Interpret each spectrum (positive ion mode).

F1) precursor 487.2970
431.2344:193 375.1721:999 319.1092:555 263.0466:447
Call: Mass differences fit C4H8 to 431.2344. Tentatively CC(C)(C)c1cc2c(c(C(C)(C)C)c1)OP(=O)(O)Oc1c(cc(C(C)(C)C)cc1C(C)(C)C)C2 (C29H43O4P, [M+H]+). Likely class: Organic phosphoric acids and derivatives. Retention time: 380 s.
Candidates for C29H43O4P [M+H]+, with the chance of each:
  CC(C)(C)c1cc2c(c(C(C)(C)C)c1)OP(=O)(O)Oc1c(cc(C(C)(C)C)cc1C(C)(C)C)C2, p=54%
  CC(C)(C)c1ccc2c(C(C)(C)C)c1Cc1c(C(C)(C)C)ccc(c1C(C)(C)C)OP(=O)(O)O2, p=4%
  COP1(=O)Oc2c(cc(C(C)(C)C)cc2C(C)(C)C)-c2cc(C(C)(C)C)cc(C(C)(C)C)c2O1, p=4%
  CC(C)(C)c1cc2c(c(C(C)(C)C)c1)Cc1c(cc(C(C)(C)C)cc1C(C)(C)C)OP(=O)(O)O2, p=4%
  not listed, p=34%

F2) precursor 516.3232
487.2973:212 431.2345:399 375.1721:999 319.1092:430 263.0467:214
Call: Tentative composition C32H42N3O3+. A better scan would help confirm this. Retention time: 364 s.

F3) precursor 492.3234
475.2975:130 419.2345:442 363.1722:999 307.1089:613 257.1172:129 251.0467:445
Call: Mass differences fit NH3 to 475.2975. Tentatively bis(2,4-ditert-butylphenyl) hydrogen phosphate, CC(C)(C)c1ccc(OP(=O)(O)Oc2ccc(C(C)(C)C)cc2C(C)(C)C)c(C(C)(C)C)c1 (C28H43O4P, [M+NH4]+). Likely class: Organic phosphoric acids and derivatives. Retention time: 382 s.
Candidates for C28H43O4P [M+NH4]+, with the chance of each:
  bis(2,4-ditert-butylphenyl) hydrogen phosphate, CC(C)(C)c1ccc(OP(=O)(O)Oc2ccc(C(C)(C)C)cc2C(C)(C)C)c(C(C)(C)C)c1, p=63%
  bis(2,6-ditert-butylphenyl) hydrogen phosphate, CC(C)(C)c1cccc(C(C)(C)C)c1OP(=O)(O)Oc1c(C(C)(C)C)cccc1C(C)(C)C, p=4%
  bis(3,5-ditert-butylphenyl) hydrogen phosphate, CC(C)(C)c1cc(OP(=O)(O)Oc2cc(C(C)(C)C)cc(C(C)(C)C)c2)cc(C(C)(C)C)c1, p=3%
  not listed, p=30%

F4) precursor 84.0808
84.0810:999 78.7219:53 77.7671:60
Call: Composition C5H10N+; not identified further. A better scan would help confirm this. Retention time: 365 s.

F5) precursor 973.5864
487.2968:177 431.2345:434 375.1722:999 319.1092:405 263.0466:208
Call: Tentative composition C58H87O8P2+. Retention time: 363 s.
Candidates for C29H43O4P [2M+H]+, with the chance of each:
  CC(C)(C)c1cc2c(c(C(C)(C)C)c1)OP(=O)(O)Oc1c(cc(C(C)(C)C)cc1C(C)(C)C)C2, p=30%
  not listed, p=70%

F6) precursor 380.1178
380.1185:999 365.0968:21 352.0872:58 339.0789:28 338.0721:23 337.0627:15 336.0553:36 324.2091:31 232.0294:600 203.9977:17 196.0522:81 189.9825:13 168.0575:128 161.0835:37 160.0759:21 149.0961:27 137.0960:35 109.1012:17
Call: By mass alone: 137.0960 C9H13O+. Candidate ion formulas, none certain: C14H22NO11+ (96% of fragment height); C20H24Cl2NO2+ (89% of fragment height). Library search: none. Retention time: 382 s.

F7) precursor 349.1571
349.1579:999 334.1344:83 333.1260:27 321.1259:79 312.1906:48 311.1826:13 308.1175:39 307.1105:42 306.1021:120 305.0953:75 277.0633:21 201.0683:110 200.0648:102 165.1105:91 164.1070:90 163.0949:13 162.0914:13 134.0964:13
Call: Mass differences fit C2H4 to 321.1259, C3H6 to 307.1105. By mass alone: 164.1070 C10H14NO+, 134.0964 C9H12N+. Candidate ion formulas, none certain: C18H25N2O3S+ (80% of fragment height). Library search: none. Retention time: 360 s.

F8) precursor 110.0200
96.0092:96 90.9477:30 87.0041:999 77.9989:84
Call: Probably not a sample metabolite as such: magnesium adduct ion, MgC2H4N3O+. Retention time: 369 s.

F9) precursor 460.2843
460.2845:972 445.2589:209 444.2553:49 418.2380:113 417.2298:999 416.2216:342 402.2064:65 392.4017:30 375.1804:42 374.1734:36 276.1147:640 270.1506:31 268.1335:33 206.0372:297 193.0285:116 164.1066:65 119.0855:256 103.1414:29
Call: Mass differences fit C3H6 to 418.2380. By mass alone: 119.0855 C9H11+. Candidate ion formulas, none certain: C30H38NO3+ (85% of fragment height). Top candidate: [M+H]+ of C30H37NO3. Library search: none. Retention time: 374 s.

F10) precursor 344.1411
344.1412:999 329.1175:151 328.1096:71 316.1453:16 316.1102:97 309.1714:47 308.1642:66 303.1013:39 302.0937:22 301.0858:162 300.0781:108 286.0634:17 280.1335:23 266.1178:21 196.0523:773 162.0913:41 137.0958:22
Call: Mass differences fit C2H4 to 316.1102. Tentative composition C20H23ClNO2+. Another ion of the same compound would help confirm this. Retention time: 372 s.

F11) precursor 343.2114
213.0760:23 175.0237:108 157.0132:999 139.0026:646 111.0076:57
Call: [M+H]+ of C18H30O6; a weak lead is tributyl (Z)-prop-1-ene-1,2,3-tricarboxylate, CCCCOC(=O)C=C(CC(=O)OCCCC)C(=O)OCCCC or something close to it. Likely class: Carboxylic acids and derivatives. Retention time: 371 s.

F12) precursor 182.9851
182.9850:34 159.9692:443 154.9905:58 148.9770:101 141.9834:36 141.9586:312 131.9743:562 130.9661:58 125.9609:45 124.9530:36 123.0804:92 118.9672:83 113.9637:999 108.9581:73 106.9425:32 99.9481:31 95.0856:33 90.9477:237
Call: Reads as inorganic or metal-containing ion. Retention time: 377 s.

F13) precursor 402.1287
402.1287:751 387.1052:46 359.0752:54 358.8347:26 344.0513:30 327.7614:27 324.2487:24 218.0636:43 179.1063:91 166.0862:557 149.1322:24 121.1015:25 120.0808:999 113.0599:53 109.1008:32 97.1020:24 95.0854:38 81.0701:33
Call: By mass alone: 120.0808 C8H10N+, 113.0599 C6H9O2+. Candidate ion formulas, none certain: C19H20N3O7+ (85% of fragment height). Top candidate: [M+H]+ of C19H19N3O7. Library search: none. Retention time: 375 s.

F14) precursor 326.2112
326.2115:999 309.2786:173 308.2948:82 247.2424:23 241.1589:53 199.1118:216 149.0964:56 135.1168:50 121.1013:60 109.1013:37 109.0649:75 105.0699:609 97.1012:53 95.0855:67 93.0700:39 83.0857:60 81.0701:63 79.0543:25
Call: Tentative composition C21H28NO2+. Retention time: 364 s.

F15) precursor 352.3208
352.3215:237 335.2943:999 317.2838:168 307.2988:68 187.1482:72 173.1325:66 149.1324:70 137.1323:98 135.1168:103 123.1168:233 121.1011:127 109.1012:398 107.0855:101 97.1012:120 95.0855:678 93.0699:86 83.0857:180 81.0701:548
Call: Mass differences fit NH3 to 335.2943, H2O + NH3 to 317.2838. A weak lead: FA 22:3, C22H38O2, [M+NH4]+. Retention time: 366 s.

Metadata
Source: Homo sapiens
MS platform: Q Exactive
Study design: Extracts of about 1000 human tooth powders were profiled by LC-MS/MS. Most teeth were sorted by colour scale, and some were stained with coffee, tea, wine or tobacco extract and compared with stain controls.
Sample: extract: methanol-water (1:1); material: tooth powder; clinical group: no disease reported; method: C18 reverse phase, ESI positive, Q Exactive
Dataset: phase2 1000 teeth
Tags: Teeth, Stains
